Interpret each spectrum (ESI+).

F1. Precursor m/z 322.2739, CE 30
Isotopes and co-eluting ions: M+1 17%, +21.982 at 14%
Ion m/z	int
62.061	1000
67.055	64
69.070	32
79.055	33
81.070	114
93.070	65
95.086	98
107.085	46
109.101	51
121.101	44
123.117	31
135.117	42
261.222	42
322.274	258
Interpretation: Tentatively the lipid NAE 18:3 (C20H35NO2, [M+H]+). (p = 0.98). tR 818 s.
Peak formulas, by exact mass: 322.274 C20H36NO2+ precursor | 261.222 C18H29O+ | 135.117 C10H15+ | 121.101 C9H13+ | 109.101 C8H13+ | 107.085 C8H11+ | 95.086 C7H11+ | 93.070 C7H9+ | 81.070 C6H9+ | 67.055 C5H7+ | 62.061 C2H8NO+

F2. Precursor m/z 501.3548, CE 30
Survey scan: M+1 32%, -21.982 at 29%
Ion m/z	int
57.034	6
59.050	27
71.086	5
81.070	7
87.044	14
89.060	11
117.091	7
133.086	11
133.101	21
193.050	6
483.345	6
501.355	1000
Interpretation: Neutral losses: H2O to 483.345. By mass alone: 117.091 C6H13O2+, 89.060 C4H9O2+, 87.044 C4H7O2+, 81.070 C6H9+, 71.086 C5H11+, 59.050 C3H7O+. Tentative formulas, best first: C26H49N2O7+ 0.14. tR 818 s.

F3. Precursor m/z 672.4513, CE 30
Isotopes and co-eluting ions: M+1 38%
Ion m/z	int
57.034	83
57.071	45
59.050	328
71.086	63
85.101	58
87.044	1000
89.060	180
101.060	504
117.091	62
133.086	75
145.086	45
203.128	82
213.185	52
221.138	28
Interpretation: Tentative formulas, best first: C32H66NO13+ 0.77. If right, neutral C32H62O13, [M+NH4]+. Under C32H66NO13+: fragments: 213.185 C13H25O2+, 203.128 C10H19O4+, 145.086 C7H13O3+, 117.091 C6H13O2+, 101.060 C5H9O2+, 89.060 C4H9O2+, 87.044 C4H7O2+, 85.101 C6H13+, 71.086 C5H11+, 59.050 C3H7O+, 57.071 C4H9+, 57.034 C3H5O+. tR 828 s.

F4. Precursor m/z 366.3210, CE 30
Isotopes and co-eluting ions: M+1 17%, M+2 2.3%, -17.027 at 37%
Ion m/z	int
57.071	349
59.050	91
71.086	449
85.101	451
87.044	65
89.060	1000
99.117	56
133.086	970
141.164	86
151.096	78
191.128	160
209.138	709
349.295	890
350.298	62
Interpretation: Likely formula C19H40O5 ([M+NH4]+, ion C19H44NO5+). Class: Organooxygen compounds. (p = 0.89). tR 829 s.
Candidates for C19H40O5 [M+NH4]+, with the chance of each: CCCCCCCCCCOCC(C)OCCOCCOCCO (in silico): 0.06 | CCCCCCCCCCOCCCOCCOCCOCCO (in silico): 0.05 | something else: 0.89
Peak formulas, by exact mass: 349.295 C19H41O5+ | 209.138 C9H21O5+ | 191.128 C9H19O4+ | 151.096 C6H15O4+ | 141.164 C10H21+ | 99.117 C7H15+ | 87.044 C4H7O2+ | 85.101 C6H13+ | 71.086 C5H11+ | 59.050 C3H7O+ | 57.071 C4H9+

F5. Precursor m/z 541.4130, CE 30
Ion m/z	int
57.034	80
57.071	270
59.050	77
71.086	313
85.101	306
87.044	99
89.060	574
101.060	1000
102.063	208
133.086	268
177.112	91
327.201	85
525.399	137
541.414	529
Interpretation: By mass alone: 101.060 C5H9O2+, 89.060 C4H9O2+, 87.044 C4H7O2+, 85.101 C6H13+, 71.086 C5H11+, 59.050 C3H7O+, 57.071 C4H9+, 57.034 C3H5O+. tR 834 s.

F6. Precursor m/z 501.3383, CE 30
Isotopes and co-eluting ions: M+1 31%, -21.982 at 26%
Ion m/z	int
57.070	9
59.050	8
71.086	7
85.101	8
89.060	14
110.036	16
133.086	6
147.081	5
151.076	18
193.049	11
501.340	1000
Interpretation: Likely formula C25H50O8 ([M+Na]+, ion C25H50NaO8+). Another ion of the same compound would help confirm this. (p = 0.75). tR 837 s.
Peak formulas, by exact mass: 501.340 C25H50NaO8+ precursor | 151.076 C9H11O2+ | 147.081 C10H11O+ | 110.036 C6H6O2+• | 89.060 C4H9O2+ | 85.101 C6H13+ | 71.086 C5H11+ | 59.050 C3H7O+ | 57.070 C4H9+

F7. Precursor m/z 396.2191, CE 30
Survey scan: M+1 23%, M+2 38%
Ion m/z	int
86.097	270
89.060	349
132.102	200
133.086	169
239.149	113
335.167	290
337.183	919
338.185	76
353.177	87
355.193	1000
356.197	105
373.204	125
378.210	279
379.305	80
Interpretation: Neutral losses: H2O to 378.210. By mass alone: 132.102 C6H14NO2+, 89.060 C4H9O2+, 86.097 C5H12N+. tR 837 s.

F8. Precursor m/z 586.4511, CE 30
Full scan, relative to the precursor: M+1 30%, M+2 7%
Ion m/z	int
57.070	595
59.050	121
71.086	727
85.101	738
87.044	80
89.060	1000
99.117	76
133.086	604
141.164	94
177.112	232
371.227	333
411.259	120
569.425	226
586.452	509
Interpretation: [M+NH4]+ of C29H60O10; a weak lead is CCCCCCCCCCCOCCOCCOCCOCCOCCOCCOCCOCCOCCO or something close to it. (p = 0.60). tR 837 s.
Candidates for C29H60O10 [M+NH4]+, with the chance of each: CCCCCCCCCCCOCCOCCOCCOCCOCCOCCOCCOCCOCCO: 0.60 | something else: 0.40
Peak formulas, by exact mass: 586.452 C29H64NO10+ precursor | 569.425 C29H61O10+ | 371.227 C16H35O9+ | 177.112 C8H17O4+ | 141.164 C10H21+ | 99.117 C7H15+ | 89.060 C4H9O2+ | 87.044 C4H7O2+ | 85.101 C6H13+ | 71.086 C5H11+ | 59.050 C3H7O+ | 57.070 C4H9+

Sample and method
Mass spectrometer: Thermo Scientific Q Exactive Plus
Repository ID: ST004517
